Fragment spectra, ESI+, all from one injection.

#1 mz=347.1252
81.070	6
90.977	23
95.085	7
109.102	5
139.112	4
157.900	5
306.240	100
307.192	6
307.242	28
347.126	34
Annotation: Ion formula C20H20NaO4+; adduct and structure open. Another ion of the same compound would help confirm this. Much of the strong signal is not assigned to this ion. Retention time: 615 s.

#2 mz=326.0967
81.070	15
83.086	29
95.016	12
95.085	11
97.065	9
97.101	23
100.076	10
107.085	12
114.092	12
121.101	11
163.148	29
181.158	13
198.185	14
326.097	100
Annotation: By mass alone: 121.101 C9H13+, 114.092 C6H12NO+, 107.085 C8H11+, 97.101 C7H13+, 95.085 C7H11+, 83.086 C6H11+, 81.070 C6H9+. Retention time: 612 s.

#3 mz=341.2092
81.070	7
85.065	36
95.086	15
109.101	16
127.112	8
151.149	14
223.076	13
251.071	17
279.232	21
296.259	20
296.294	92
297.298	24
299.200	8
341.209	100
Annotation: Tentative composition C20H30NaO3+. Another ion of the same compound would help confirm this. Retention time: 613 s.

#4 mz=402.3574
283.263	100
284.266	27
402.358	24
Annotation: [M]+ of C23H48NO4; probably 2-hexadecanoyloxyethyl-bis(2-hydroxyethyl)-methylazanium, CCCCCCCCCCCCCCCC(=O)OCC[N+](C)(CCO)CCO or a near isomer. (p = 0.70). Retention time: 612 s.
Fragment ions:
  283.263: C18H35O2+ (C5H13NO2 lost)
  402.358: C23H48NO4+ precursor
Candidates, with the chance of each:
  2-hexadecanoyloxyethyl-bis(2-hydroxyethyl)-methylazanium, CCCCCCCCCCCCCCCC(=O)OCC[N+](C)(CCO)CCO as [M]+ (0.70)
  2-[2-[2-(methylamino)ethoxy]ethoxy]ethyl hexadecanoate, CCCCCCCCCCCCCCCC(=O)OCCOCCOCCNC as [M+H]+ (0.05)
  none of these (0.25)

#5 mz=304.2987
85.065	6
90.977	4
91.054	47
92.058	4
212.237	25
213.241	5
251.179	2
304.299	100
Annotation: [M]+ of C21H38N; probably Benzododecinium, CCCCCCCCCCCC[N+](C)(C)Cc1ccccc1 or a near isomer. Class: Benzene and substituted derivatives. A better scan would help confirm this. (p = 0.90). Retention time: 613 s.
Fragment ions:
  91.054: C7H7+
  212.237: C14H30N+ (C7H8 lost)
  304.299: C21H38N+ precursor
Candidates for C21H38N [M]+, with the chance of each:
  Benzododecinium, CCCCCCCCCCCC[N+](C)(C)Cc1ccccc1 (0.90)
  none of these (0.10)

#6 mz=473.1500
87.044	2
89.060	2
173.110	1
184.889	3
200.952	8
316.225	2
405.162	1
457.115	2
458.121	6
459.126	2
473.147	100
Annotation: By mass alone: 89.060 C4H9O2+, 87.044 C4H7O2+. Retention time: 613 s.

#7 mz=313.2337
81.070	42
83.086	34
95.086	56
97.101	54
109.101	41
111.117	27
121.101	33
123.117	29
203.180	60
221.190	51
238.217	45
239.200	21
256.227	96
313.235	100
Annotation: C16H34NaO4+; most likely C16H34O4 as [M+Na]+. No structure assigned. Another ion of the same compound would help confirm this. (p = 0.71). Retention time: 616 s.
Fragment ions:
  81.070: C6H9+
  83.086: C6H11+
  95.086: C7H11+
  97.101: C7H13+
  109.101: C8H13+
  111.117: C8H15+
  121.101: C9H13+ (C7H21NaO4 lost)
  123.117: C9H15+ (C7H19NaO4 lost)
  203.180: C15H23+ (CH11NaO4 lost)
  221.190: C15H25O+ (CH9NaO3 lost)
  239.200: C15H27O2+ (CH7NaO2 lost)
  313.235: C16H34NaO4+ precursor

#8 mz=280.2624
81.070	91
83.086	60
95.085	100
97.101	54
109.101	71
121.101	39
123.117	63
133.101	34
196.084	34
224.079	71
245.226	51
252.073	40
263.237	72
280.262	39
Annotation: Likely the lipid FA 18:2 amide (C18H33NO, [M+H]+). (p = 0.76). Retention time: 612 s.
Fragment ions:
  81.070: C6H9+ (C12H25NO lost)
  83.086: C6H11+ (C12H23NO lost)
  95.085: C7H11+ (C11H23NO lost)
  97.101: C7H13+ (C11H21NO lost)
  109.101: C8H13+ (C10H21NO lost)
  121.101: C9H13+ (C9H21NO lost)
  123.117: C9H15+ (C9H19NO lost)
  133.101: C10H13+ (C8H21NO lost)
  245.226: C18H29+ (H2O + NH3 lost)
  263.237: C18H31O+ (NH3 lost)
  280.262: C18H34NO+ precursor

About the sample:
Source given for the study: environmental samples
Instrument: Q Exactive
Preparation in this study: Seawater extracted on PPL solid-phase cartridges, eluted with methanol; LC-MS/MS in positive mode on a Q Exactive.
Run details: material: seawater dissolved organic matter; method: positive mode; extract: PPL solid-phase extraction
Study: Marine DOM Hawaii K-Bay Survey
